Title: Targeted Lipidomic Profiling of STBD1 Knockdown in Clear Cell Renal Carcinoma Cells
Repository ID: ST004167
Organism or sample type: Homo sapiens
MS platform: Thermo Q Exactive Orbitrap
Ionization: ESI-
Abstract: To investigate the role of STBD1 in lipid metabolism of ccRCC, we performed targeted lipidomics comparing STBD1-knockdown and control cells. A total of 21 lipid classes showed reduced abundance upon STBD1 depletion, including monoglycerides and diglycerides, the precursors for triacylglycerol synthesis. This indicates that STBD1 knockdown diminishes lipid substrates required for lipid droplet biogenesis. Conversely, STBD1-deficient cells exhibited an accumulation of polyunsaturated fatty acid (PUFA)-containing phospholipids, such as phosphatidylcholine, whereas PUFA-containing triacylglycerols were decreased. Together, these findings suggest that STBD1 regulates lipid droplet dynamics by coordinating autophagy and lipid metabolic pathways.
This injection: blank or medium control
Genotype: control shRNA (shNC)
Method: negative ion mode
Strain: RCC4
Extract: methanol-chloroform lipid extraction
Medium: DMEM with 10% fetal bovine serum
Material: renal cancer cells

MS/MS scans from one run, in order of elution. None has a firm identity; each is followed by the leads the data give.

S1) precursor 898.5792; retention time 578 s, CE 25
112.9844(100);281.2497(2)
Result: The ion is C46H86NNaO12P-. Another ion of the same compound would help confirm this.

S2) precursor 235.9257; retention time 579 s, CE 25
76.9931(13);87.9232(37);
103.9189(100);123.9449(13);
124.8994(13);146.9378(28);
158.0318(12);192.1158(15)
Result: Reads as inorganic or metal-containing ion.

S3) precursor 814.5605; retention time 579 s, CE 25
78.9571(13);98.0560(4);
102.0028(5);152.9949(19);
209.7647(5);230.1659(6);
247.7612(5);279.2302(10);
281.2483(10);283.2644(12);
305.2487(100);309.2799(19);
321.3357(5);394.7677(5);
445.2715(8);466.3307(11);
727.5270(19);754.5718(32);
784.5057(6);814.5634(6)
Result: Likely the lipid PS 38:2 (C44H82NO10P, [M-H]-). The spectrum may be mixed.
Peaks:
814.5634 C44H81NO10P- (precursor)
727.5270 C41H76O8P-
466.3307 C23H49NO6P-
445.2715 C23H42O6P-
309.2799 C20H37O2-
305.2487 C20H33O2-
283.2644 C18H35O2-
281.2483 C18H33O2-
152.9949 C3H6O5P-

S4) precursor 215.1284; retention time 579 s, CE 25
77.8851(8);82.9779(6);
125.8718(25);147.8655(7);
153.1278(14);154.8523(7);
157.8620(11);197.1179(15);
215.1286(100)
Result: C11H19O4-; most likely C11H20O4 as [M-H]-. No structure assigned.

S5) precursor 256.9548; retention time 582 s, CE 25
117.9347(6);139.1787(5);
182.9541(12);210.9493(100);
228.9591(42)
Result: Reads as inorganic or metal-containing ion.

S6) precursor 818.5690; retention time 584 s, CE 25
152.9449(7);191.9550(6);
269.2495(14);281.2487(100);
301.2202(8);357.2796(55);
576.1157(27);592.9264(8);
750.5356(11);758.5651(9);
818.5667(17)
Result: Ion formula probably C47H81NO8P-.
Peaks:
818.5667 C47H81NO8P- (precursor)
357.2796 C24H37O2-
281.2487 C18H33O2-

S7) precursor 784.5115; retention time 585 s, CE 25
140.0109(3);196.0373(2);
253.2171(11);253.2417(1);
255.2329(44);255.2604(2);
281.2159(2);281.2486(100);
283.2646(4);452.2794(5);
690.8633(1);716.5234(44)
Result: Likely the lipid PE 34:1 (C39H76NO8P, [M-H+HCOONa]-). Another ion of the same compound would help confirm this.
Peaks:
716.5234 C39H75NO8P-
283.2646 C18H35O2-
281.2486 C18H33O2-
255.2329 C16H31O2-
253.2171 C16H29O2-

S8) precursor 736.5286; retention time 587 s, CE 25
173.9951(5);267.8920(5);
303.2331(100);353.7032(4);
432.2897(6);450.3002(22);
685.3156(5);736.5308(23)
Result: Ion formula probably C42H75NO7P-.
Peaks:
736.5308 C42H75NO7P- (precursor)
303.2331 C20H31O2-
173.9951 C5H5NO4P-

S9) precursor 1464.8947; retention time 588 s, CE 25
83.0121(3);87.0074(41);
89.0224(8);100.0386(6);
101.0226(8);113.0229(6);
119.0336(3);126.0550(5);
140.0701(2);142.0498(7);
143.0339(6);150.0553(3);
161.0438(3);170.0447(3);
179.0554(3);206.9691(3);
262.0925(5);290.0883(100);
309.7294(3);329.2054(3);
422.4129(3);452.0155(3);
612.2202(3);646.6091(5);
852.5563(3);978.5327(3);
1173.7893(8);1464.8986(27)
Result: C73H130N3O26-; most likely C73H131N3O26 as [M-H]-. No structure assigned.
Peaks:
1464.8986 C73H130N3O26- (precursor)
1173.7893 C63H113O19-
290.0883 C11H16NO8-
262.0925 C10H16NO7-
126.0550 C6H8NO2-
Chance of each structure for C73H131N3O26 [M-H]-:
GM2 d18:1/24:1, CCCCCCCCC=CCCCCCCCCCCCCCC(=O)NC(COC1OC(CO)C(OC2OC(CO)C(OC3OC(CO)C(O)C(O)C3NC(C)=O)C(OC3(C(=O)O)CC(O)C(NC(C)=O)C(C(O)C(O)CO)O3)C2O)C(O)C1O)C(O)C=CCCCCCCCCCCCCC 30%
GM2 d20:0/22:2, CCCCCC=CCC=CCCCCCCCCCCCC(=O)NC(COC1OC(CO)C(OC2OC(CO)C(OC3OC(CO)C(O)C(O)C3NC(C)=O)C(OC3(C(=O)O)CC(O)C(NC(C)=O)C(C(O)C(O)CO)O3)C2O)C(O)C1O)C(O)CCCCCCCCCCCCCCCCC 10%
none of these 60%

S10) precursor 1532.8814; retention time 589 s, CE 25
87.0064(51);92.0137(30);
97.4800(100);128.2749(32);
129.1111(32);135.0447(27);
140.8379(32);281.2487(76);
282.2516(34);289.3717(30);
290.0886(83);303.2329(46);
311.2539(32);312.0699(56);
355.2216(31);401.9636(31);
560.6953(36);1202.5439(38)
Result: Ion formula probably C74H131N3NaO28-. Another ion of the same compound would help confirm this.
Peaks:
401.9636 C5H8NO20-
355.2216 C16H32N2NaO5-
312.0699 C11H15NNaO8-
303.2329 C20H31O2-
290.0886 C11H16NO8-
281.2487 C18H33O2-
135.0447 C8H7O2-
87.0064 CH4NaO3-

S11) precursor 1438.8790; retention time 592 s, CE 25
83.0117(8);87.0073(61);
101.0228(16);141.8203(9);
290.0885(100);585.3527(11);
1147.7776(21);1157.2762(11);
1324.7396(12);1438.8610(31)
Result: [M-H]- of C71H129N3O26; a weak lead is GM2 d20:1/20:0, CCCCCCCCCCCCCCCC=CC(O)C(COC1OC(CO)C(OC2OC(CO)C(OC3OC(CO)C(O)C(O)C3NC(C)=O)C(OC3(C(=O)O)CC(O)C(NC(C)=O)C(C(O)C(O)CO)O3)C2O)C(O)C1O)NC(=O)CCCCCCCCCCCCCCCCCCC or something close to it.
Peaks:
1324.7396 C63H110N3O26-
290.0885 C11H16NO8-
Chance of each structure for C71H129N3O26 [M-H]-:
GM2 d18:1/22:0, CCCCCCCCCCCCCC=CC(O)C(COC1OC(CO)C(OC2OC(CO)C(OC3OC(CO)C(O)C(O)C3NC(C)=O)C(OC3(C(=O)O)CC(O)C(NC(C)=O)C(C(O)C(O)CO)O3)C2O)C(O)C1O)NC(=O)CCCCCCCCCCCCCCCCCCCCC 30%
GM2 d20:1/20:0, CCCCCCCCCCCCCCCC=CC(O)C(COC1OC(CO)C(OC2OC(CO)C(OC3OC(CO)C(O)C(O)C3NC(C)=O)C(OC3(C(=O)O)CC(O)C(NC(C)=O)C(C(O)C(O)CO)O3)C2O)C(O)C1O)NC(=O)CCCCCCCCCCCCCCCCCCC 8%
none of these 62%

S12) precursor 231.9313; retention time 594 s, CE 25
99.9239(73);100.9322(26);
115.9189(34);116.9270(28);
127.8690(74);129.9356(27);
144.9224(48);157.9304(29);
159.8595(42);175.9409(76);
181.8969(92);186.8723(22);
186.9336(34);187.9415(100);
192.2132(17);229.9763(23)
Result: Reads as inorganic or metal-containing ion.

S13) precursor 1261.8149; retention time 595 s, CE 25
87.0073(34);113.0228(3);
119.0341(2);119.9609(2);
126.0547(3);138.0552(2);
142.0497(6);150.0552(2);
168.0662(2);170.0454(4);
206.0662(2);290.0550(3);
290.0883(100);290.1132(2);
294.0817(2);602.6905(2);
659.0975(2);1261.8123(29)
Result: C65H117N2O21-; most likely C65H118N2O21 as [M-H]-. No structure assigned. Class: Sphingolipids.
Peaks:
1261.8123 C65H117N2O21- (precursor)
290.0883 C11H16NO8-
Chance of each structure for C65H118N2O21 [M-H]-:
GM3 d18:1/24:1, CCCCCCCCC=CCCCCCCCCCCCCCC(=O)NC(COC1OC(CO)C(OC2OC(CO)C(O)C(OC3(C(=O)O)CC(O)C(NC(C)=O)C(C(O)C(O)CO)O3)C2O)C(O)C1O)C(O)C=CCCCCCCCCCCCCC 18%
GM3 d20:1/22:1, CCCCCCCCC=CCCCCCCCCCCCC(=O)NC(COC1OC(CO)C(OC2OC(CO)C(O)C(OC3(C(=O)O)CC(O)C(NC(C)=O)C(C(O)C(O)CO)O3)C2O)C(O)C1O)C(O)C=CCCCCCCCCCCCCCCC 12%
CCCCCCC=CCCCCCCCCCC(=O)NC(COC1OC(CO)C(OC2OC(CO)C(O)C(OC3(C(=O)O)CC(O)C(NC(C)=O)C(C(O)C(O)CO)O3)C2O)C(O)C1O)C(O)C=CCCCCCCCCCCCCCCCCCCC 4%
none of these 66%

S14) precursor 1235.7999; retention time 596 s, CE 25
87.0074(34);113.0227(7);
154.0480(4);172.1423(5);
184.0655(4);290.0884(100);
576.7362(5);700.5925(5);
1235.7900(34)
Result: Ion formula probably C63H115N2O21-. A better scan would help confirm this.
Peaks:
1235.7900 C63H115N2O21- (precursor)
290.0884 C11H16NO8-
Chance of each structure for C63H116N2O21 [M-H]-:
GM3 d18:1/22:0, CCCCCCCCCCCCCC=CC(O)C(COC1OC(CO)C(OC2OC(CO)C(O)C(OC3(C(=O)O)CC(O)C(NC(C)=O)C(C(O)C(O)CO)O3)C2O)C(O)C1O)NC(=O)CCCCCCCCCCCCCCCCCCCCC 24%
GM3 d20:1/20:0, CCCCCCCCCCCCCCCC=CC(O)C(COC1OC(CO)C(OC2OC(CO)C(O)C(OC3(C(=O)O)CC(O)C(NC(C)=O)C(C(O)C(O)CO)O3)C2O)C(O)C1O)NC(=O)CCCCCCCCCCCCCCCCCCC 7%
GM3 d18:0/22:1, CCCCCCCCC=CCCCCCCCCCCCC(=O)NC(COC1OC(CO)C(OC2OC(CO)C(O)C(OC3(C(=O)O)CC(O)C(NC(C)=O)C(C(O)C(O)CO)O3)C2O)C(O)C1O)C(O)CCCCCCCCCCCCCCC 5%
GM3 d20:0/20:1, CCCCCCCCC=CCCCCCCCCCC(=O)NC(COC1OC(CO)C(OC2OC(CO)C(O)C(OC3(C(=O)O)CC(O)C(NC(C)=O)C(C(O)C(O)CO)O3)C2O)C(O)C1O)C(O)CCCCCCCCCCCCCCCCC 4%
none of these 60%

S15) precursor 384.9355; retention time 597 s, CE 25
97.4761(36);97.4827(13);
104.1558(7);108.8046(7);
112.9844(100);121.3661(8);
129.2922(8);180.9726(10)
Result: Probably not a sample metabolite as such: salt cluster ion, C6O6F9Na2-.
